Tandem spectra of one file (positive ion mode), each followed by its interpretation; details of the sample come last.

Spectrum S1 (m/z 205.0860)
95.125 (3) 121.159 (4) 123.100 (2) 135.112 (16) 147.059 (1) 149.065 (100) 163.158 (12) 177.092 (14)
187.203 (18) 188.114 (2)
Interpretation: Tentative composition C12H13O3+. A better scan would help confirm this. Some main peaks are unassigned, so the spectrum may be mixed. tR 982 s.

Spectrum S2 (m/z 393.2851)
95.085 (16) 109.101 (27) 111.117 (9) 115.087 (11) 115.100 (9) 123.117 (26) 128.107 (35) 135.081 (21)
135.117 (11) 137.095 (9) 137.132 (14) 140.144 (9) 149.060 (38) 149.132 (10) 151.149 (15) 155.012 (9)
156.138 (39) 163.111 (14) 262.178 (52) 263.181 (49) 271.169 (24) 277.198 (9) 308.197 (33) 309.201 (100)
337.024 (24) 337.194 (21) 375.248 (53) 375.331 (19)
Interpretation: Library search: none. Formula: undetermined. By mass alone: 163.111 C11H15O+, 156.138 C9H18NO+, 151.149 C11H19+, 149.132 C11H17+, 137.132 C10H17+, 135.117 C10H15+, 135.081 C9H11O+, 128.107 C7H14NO+, 123.117 C9H15+, 115.087 C5H11N2O+, 111.117 C8H15+, 109.101 C8H13+, 95.085 C7H11+. tR 979 s.

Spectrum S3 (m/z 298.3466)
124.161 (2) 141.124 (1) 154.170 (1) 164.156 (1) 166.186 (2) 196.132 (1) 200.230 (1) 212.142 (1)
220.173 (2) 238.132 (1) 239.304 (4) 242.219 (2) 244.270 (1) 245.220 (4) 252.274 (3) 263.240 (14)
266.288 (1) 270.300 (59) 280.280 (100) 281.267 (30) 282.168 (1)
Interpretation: Tentative composition C20H44N+. A better scan would help confirm this. Some main peaks are unassigned, so the spectrum may be mixed. tR 983 s.

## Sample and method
Organism: Homo sapiens
Mass spectrometer: LTQ Orbitrap Velos
Time: 24 h
Method: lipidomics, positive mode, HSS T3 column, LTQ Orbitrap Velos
Extract: MPLEx chloroform phase (lipids)
Treatment: mock infection
Material: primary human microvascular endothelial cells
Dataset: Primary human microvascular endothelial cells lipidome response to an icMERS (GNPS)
